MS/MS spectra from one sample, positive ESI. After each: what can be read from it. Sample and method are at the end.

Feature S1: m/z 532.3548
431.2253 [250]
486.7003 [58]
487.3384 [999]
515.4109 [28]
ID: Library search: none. Tentative formulas, best first: C38H46NO+ (69% of fragment height). Elutes at 933 s.

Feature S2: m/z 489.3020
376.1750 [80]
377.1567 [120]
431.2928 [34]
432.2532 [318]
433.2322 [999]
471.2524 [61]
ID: Best ion formula, uncertain: C29H44O4P+. What was isolated is the M+2 isotope of that ion. Elutes at 942 s.

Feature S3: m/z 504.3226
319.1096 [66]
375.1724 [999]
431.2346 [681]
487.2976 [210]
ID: Best ion formula, uncertain: C29H47NO4P+. Estimated probability 0.59. Elutes at 943 s.
Chance of each structure for C29H43O4P [M+NH4]+: CC(C)(C)c1cc2c(c(C(C)(C)C)c1)OP(=O)(O)Oc1c(cc(C(C)(C)C)cc1C(C)(C)C)C2: 47% | something else: 53%
Peak formulas, by exact mass: 319.1096: C17H20O4P+ | 375.1724: C21H28O4P+ | 431.2346: C25H36O4P+ (loss of C4H11N) | 487.2976: C29H44O4P+ (loss of NH3)

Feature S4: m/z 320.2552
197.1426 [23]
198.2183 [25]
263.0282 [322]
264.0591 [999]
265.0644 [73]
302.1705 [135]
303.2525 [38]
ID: The ion is C18H35NNaO2+. Another ion of the same compound would help confirm this. Much of the strong signal is not assigned to this ion. Elutes at 946 s.

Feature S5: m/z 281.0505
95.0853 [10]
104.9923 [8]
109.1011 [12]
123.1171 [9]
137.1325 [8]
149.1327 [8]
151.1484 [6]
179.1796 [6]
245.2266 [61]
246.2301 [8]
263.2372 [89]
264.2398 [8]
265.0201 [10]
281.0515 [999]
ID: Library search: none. No formula scored well. Elutes at 946 s.

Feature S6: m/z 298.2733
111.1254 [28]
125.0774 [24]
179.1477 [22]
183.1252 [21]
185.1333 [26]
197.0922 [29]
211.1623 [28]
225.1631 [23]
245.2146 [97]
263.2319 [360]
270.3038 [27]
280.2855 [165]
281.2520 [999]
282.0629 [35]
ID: The ion is C18H36NO2+. This scan alone may not settle the call. Much of the strong signal is not assigned to this ion. Elutes at 952 s.

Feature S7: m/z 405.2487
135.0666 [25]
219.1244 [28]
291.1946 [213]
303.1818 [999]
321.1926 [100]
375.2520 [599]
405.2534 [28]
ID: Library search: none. Tentative formulas, best first: C21H33N4O4+ (100% of fragment height). Elutes at 952 s.

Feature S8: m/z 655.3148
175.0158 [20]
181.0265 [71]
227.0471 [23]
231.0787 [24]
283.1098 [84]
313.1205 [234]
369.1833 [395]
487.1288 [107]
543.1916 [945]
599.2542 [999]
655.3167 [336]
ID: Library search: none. Tentative formulas, best first: C40H44N2NaO5+ (100% of fragment height). Neutral losses: C4H8 to 599.2542. Elutes at 961 s.

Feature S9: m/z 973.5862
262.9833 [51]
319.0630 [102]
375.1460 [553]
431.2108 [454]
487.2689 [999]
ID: Best ion formula, uncertain: C58H87O8P2+. This scan alone may not settle the call. Estimated probability 0.82. Elutes at 963 s.
Chance of each structure for C29H43O4P [2M+H]+: CC(C)(C)c1cc2c(c(C(C)(C)C)c1)OP(=O)(O)Oc1c(cc(C(C)(C)C)cc1C(C)(C)C)C2: 30% | something else: 70%
Peak formulas, by exact mass: 431.2108: C21H37O5P2+

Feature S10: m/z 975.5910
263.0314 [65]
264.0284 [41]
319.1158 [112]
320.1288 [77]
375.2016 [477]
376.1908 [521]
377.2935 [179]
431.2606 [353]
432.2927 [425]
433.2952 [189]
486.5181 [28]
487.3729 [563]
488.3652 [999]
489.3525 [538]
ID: Best ion formula, uncertain: C58H87O8P2+. What was isolated is the M+2 isotope of that ion. Estimated probability 0.76. Elutes at 968 s.

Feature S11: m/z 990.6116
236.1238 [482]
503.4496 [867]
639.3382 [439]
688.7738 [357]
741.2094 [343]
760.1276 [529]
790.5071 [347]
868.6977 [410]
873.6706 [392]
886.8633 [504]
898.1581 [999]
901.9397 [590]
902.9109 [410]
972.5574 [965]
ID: Best ion formula, uncertain: C58H90NO8P2+. Another ion of the same compound would help confirm this. Elutes at 970 s.

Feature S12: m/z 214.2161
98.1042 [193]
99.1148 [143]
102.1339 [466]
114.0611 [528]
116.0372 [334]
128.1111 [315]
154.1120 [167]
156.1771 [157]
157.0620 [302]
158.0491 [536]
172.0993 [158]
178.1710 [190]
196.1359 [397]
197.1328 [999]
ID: Best ion formula, uncertain: C13H28NO+. Much of the strong signal is not assigned to this ion. Elutes at 979 s.

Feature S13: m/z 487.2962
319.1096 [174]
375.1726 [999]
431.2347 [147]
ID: [M+H]+ of C29H43O4P; best candidate, uncertain: CC(C)(C)c1cc2c(c(C(C)(C)C)c1)OP(=O)(O)Oc1c(cc(C(C)(C)C)cc1C(C)(C)C)C2. Estimated probability 0.54. Elutes at 986 s.
Chance of each structure for C29H43O4P [M+H]+: CC(C)(C)c1cc2c(c(C(C)(C)C)c1)OP(=O)(O)Oc1c(cc(C(C)(C)C)cc1C(C)(C)C)C2: 54% | CC(C)(C)c1ccc2c(C(C)(C)C)c1Cc1c(C(C)(C)C)ccc(c1C(C)(C)C)OP(=O)(O)O2: 4% | COP1(=O)Oc2c(cc(C(C)(C)C)cc2C(C)(C)C)-c2cc(C(C)(C)C)cc(C(C)(C)C)c2O1: 4% | CC(C)(C)c1cc2c(c(C(C)(C)C)c1)Cc1c(cc(C(C)(C)C)cc1C(C)(C)C)OP(=O)(O)O2: 4% | something else: 34%
Peak formulas, by exact mass: 319.1096: C17H20O4P+ | 375.1726: C21H28O4P+ | 431.2347: C25H36O4P+ (loss of C4H8)

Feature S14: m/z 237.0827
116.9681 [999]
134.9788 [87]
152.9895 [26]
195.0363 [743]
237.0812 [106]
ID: Probably not a sample metabolite as such: calcium adduct ion, CaC8H21O3S+. Estimated probability 0.93. Elutes at 991 s.

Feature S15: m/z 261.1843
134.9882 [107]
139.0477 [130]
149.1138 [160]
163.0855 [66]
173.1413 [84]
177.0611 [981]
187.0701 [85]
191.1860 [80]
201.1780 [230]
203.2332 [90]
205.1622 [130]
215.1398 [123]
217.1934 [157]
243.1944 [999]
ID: Best ion formula, uncertain: C17H25O2+. This scan alone may not settle the call. Much of the strong signal is not assigned to this ion. Elutes at 994 s.

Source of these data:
Sample origin: Homo sapiens
MS platform: LTQ Orbitrap Velos
Study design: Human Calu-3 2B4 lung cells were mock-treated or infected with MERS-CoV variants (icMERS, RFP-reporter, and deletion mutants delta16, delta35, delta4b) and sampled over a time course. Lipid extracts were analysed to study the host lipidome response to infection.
Sample: time: 7 hours; method: lipidomics, positive mode; treatment: MERS-CoV delta16 mutant infection; material: Calu-3 2B4 cells
Project: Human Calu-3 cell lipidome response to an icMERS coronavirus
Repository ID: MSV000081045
